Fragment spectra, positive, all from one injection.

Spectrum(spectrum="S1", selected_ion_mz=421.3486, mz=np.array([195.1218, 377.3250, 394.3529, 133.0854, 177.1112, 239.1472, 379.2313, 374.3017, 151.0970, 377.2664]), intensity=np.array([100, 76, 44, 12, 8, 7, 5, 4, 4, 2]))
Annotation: Ion C23H49O6+, likely [M+H]+ of C23H48O6; structure open. A better scan would help confirm this. Elutes at 131 s.
Ranked candidates for C23H48O6 [M+H]+: 0.36 2-[2-[2-[2-(2-tridecoxyethoxy)ethoxy]ethoxy]ethoxy]ethanol, CCCCCCCCCCCCCOCCOCCOCCOCCOCCO; 0.04 CC(C)CCCCCCCCCCOCCOCCOCCOCCOCCO; 0.60 something else
Peak assignments: 377.3250 = C21H45O5+; 239.1472 = C10H23O6+; 195.1218 = C8H19O5+; 151.0970 = C6H15O4+

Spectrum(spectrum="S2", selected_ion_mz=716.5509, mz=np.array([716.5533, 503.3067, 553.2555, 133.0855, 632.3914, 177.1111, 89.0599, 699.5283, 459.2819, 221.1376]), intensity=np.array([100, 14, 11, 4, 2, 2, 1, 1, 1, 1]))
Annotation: Ion C36H78NO12+, likely [M+NH4]+ of C36H74O12; structure open. Class: Organooxygen compounds. Elutes at 132 s.
Ranked candidates for C36H74O12 [M+NH4]+: 0.45 CCCCCCCCCCCCCCOCCOCCOCCOCCOCCOCCOCCOCCOCCOCCOCCO; 0.55 something else
Peak assignments: 716.5533 = C36H78NO12+ (precursor); 699.5283 = C36H75O12+; 503.3067 = C22H47O12+; 459.2819 = C20H43O11+; 221.1376 = C10H21O5+; 177.1111 = C8H17O4+; 133.0855 = C6H13O3+; 89.0599 = C4H9O2+

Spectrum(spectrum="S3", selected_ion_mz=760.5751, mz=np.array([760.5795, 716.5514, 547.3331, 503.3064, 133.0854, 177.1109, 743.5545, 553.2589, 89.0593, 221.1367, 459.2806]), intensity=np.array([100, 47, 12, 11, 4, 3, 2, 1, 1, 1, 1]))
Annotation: Best ion formula, uncertain: C38H82NO13+. A better scan would help confirm this. Elutes at 132 s.

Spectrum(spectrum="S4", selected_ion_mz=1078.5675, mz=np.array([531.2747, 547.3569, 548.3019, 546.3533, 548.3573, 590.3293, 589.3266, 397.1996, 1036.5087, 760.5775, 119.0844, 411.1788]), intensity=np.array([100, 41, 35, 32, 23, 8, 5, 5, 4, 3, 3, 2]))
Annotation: Best ion formula, uncertain: C66H80NO12+. This ion alone may not settle the call. Much of the strong signal is not assigned to this ion. Elutes at 132 s.

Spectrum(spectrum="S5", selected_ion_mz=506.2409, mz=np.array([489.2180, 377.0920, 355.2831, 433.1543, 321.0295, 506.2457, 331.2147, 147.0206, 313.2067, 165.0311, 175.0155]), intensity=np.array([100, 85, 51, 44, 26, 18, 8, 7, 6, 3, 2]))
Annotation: Ion C23H42NO7P2+, likely [M+NH4]+ of C23H38O7P2; structure open. Elutes at 136 s.
Ranked candidates for C23H38O7P2 [M+NH4]+: 0.18 CC(C)(C)c1cc(C(C)(C)C)c(OP2OCC3(CO2)COP(=O)(O)OC3)c(C(C)(C)C)c1 (in silico); 0.82 something else
Peak assignments: 506.2457 = C23H42NO7P2+ (precursor); 489.2180 = C23H39O7P2+; 433.1543 = C19H31O7P2+; 377.0920 = C15H23O7P2+; 355.2831 = C21H39O4+; 331.2147 = C14H37O4P2+; 321.0295 = C11H15O7P2+; 147.0206 = C5H8O3P+

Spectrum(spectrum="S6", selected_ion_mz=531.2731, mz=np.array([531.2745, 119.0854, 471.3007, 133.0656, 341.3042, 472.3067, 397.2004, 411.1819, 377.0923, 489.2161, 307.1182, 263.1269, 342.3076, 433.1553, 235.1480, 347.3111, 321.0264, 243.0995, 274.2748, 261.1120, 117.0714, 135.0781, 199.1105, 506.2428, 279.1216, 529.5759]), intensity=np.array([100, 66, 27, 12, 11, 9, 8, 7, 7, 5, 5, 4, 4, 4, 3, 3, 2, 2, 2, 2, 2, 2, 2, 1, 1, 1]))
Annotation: Best ion formula, uncertain: C33H39O6+. This ion alone may not settle the call. Elutes at 136 s.
Peak assignments: 531.2745 = C33H39O6+ (precursor); 411.1819 = C24H27O6+; 397.2004 = C24H29O5+; 307.1182 = C16H19O6+; 263.1269 = C15H19O4+; 235.1480 = C18H19+; 133.0656 = C9H9O+; 119.0854 = C9H11+

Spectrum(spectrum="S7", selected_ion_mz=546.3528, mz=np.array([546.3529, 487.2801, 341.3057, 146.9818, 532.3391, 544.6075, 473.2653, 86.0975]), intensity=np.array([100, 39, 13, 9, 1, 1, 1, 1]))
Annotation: Likely the lipid LPC 18:0 (C26H54NO7P, [M+Na]+). Elutes at 136 s.
Peak assignments: 546.3529 = C26H54NNaO7P+ (precursor); 487.2801 = C23H45NaO7P+; 341.3057 = C21H41O3+; 146.9818 = C2H5NaO4P+

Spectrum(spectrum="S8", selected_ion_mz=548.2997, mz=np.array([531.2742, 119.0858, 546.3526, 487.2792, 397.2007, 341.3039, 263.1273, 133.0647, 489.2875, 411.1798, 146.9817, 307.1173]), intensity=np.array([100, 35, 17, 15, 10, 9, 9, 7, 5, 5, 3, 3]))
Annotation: Ion C33H42NO6+, likely [M+NH4]+ of C33H38O6; structure open. A better scan would help confirm this. Elutes at 136 s.
Peak assignments: 531.2742 = C33H39O6+; 487.2792 = C32H39O4+; 411.1798 = C24H27O6+; 397.2007 = C24H29O5+; 263.1273 = C15H19O4+; 133.0647 = C9H9O+; 119.0858 = C9H11+

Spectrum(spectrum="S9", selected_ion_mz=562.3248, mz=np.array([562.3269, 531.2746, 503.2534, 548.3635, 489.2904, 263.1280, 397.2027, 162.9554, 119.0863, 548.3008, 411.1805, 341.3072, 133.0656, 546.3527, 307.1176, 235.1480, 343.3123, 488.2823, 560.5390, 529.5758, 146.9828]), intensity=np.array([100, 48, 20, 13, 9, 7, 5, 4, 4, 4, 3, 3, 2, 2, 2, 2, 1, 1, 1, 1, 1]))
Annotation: Mass differences fit C3H9N to 503.2534. By mass alone: 119.0863 C9H11+. Formula: undetermined. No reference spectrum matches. Elutes at 137 s.

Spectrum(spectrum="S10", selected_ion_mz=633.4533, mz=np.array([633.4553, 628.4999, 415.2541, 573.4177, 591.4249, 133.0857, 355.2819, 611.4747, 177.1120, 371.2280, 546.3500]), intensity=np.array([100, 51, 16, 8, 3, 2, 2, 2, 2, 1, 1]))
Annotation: Best ion formula, uncertain: C32H66NaO10+. This ion alone may not settle the call. Elutes at 137 s.

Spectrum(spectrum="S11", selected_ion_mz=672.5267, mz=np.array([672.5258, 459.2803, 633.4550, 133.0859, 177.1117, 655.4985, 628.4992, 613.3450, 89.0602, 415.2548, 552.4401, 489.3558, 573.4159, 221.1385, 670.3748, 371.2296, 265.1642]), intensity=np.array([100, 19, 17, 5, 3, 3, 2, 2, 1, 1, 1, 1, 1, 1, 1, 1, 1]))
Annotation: Ion C34H74NO11+, likely [M+NH4]+ of C34H70O11; structure open. A better scan would help confirm this. Elutes at 137 s.
Ranked candidates for C34H70O11 [M+NH4]+: 0.25 CCCCCCCCCCCCCCOCCOCCOCCOCCOCCOCCOCCOCCOCCOCCO; 0.04 CCCCCCCCCCCCC(C)OCCOCCOCCOCCOCCOCCOCCOCCOCCOCCO (in silico); 0.71 something else
Peak assignments: 672.5258 = C34H74NO11+ (precursor); 655.4985 = C34H71O11+; 459.2803 = C20H43O11+; 415.2548 = C18H39O10+; 221.1385 = C10H21O5+; 177.1117 = C8H17O4+; 133.0859 = C6H13O3+; 89.0602 = C4H9O2+

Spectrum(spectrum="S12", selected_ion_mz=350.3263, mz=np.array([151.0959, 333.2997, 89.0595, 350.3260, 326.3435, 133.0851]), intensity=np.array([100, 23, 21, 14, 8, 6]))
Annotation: [M+NH4]+ of C19H40O4; a weak lead is 2-[2-(2-tridecoxyethoxy)ethoxy]ethanol, CCCCCCCCCCCCCOCCOCCOCCO or something close to it. Class: Organooxygen compounds. Elutes at 138 s.
Ranked candidates for C19H40O4 [M+NH4]+: 0.51 2-[2-(2-tridecoxyethoxy)ethoxy]ethanol, CCCCCCCCCCCCCOCCOCCOCCO; 0.49 something else
Peak assignments: 350.3260 = C19H44NO4+ (precursor); 333.2997 = C19H41O4+; 151.0959 = C6H15O4+

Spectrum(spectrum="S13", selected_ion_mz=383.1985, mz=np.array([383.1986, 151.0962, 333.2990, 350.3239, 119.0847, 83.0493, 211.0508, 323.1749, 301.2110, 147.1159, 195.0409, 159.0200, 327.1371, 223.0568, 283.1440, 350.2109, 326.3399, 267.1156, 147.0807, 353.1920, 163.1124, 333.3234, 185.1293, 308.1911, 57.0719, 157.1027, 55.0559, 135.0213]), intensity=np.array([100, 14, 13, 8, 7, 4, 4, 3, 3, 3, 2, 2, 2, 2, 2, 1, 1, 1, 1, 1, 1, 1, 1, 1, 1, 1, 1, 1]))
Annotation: Mass differences fit C4H8 to 327.1371, C2H4O2 to 323.1749. By mass alone: 163.1124 C11H15O+. Formula: undetermined. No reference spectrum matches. Elutes at 138 s.

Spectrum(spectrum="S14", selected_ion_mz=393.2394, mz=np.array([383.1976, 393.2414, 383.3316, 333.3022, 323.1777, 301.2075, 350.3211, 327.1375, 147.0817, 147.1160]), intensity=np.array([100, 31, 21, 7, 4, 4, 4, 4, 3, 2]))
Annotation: Ion formula C21H38KO4+; adduct and structure open. This ion alone may not settle the call. Much of the strong signal is not assigned to this ion. Elutes at 139 s.

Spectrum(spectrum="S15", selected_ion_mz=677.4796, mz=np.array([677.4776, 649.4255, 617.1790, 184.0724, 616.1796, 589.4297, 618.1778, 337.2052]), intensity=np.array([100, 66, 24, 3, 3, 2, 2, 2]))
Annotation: Best ion formula, uncertain: C34H70NaO11+. This ion alone may not settle the call. Elutes at 140 s.

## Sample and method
Sample origin: Mus musculus
Preparation in this study: Plasma from 10-month-old offspring analysed by untargeted QTOF LC-MS; pooled plasma, experiment pool and lipid standard runs included.
Treatment: maternal Mediterranean diet plus BPA
Time: 10 months
Material: plasma
Project: Metabolomics Workbench ST000670 - GNPS - Exposure to high fat diets and bisphenol
